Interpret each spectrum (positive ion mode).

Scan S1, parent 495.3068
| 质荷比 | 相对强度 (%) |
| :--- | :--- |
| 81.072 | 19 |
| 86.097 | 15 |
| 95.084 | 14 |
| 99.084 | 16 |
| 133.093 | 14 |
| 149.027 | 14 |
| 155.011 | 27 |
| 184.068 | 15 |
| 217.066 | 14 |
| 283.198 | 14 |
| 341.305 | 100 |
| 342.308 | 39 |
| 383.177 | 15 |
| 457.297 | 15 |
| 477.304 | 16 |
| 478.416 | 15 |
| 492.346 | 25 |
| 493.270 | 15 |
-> Low-mass fragments fit 86.097 C5H12N+. Possible markers: 86.097 (leucine or isoleucine immonium). RT 9.0 min.

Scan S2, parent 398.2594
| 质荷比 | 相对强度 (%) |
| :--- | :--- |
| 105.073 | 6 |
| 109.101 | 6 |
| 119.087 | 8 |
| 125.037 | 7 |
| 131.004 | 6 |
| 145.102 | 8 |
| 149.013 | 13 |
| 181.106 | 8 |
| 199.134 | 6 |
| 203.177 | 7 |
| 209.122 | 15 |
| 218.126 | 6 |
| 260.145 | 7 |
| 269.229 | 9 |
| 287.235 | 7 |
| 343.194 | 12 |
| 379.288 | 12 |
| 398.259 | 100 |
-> Low-mass fragments fit 145.102 C11H13+, 109.101 C8H13+. RT 9.2 min.

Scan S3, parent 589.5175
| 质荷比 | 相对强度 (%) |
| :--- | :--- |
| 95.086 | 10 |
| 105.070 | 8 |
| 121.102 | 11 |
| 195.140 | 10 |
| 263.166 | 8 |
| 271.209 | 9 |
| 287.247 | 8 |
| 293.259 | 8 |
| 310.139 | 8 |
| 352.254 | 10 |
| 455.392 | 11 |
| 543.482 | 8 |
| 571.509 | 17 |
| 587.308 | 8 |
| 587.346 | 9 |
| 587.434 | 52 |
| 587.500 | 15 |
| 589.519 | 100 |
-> Losses from the precursor: H2O to 571.509. Low-mass fragments fit 105.070 C8H9+, 95.086 C7H11+. RT 10.2 min.

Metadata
Sample origin: Mus musculus
Mass spectrometer: maXis
Study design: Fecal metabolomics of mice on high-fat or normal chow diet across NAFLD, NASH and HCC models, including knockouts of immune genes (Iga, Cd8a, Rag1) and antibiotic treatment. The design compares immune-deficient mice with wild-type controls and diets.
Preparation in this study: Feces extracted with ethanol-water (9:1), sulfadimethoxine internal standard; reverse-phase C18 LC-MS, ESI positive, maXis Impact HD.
Sample: health: T1d, NASH driven HCC; material: feces; genotype: wild type; method: reverse phase C18, ESI positive, maXis Impact HD; treatment: high-fat diet; strain: C57Bl/6; antibiotics: none; extract: ethanol-water (9:1); time: 6 months
Title: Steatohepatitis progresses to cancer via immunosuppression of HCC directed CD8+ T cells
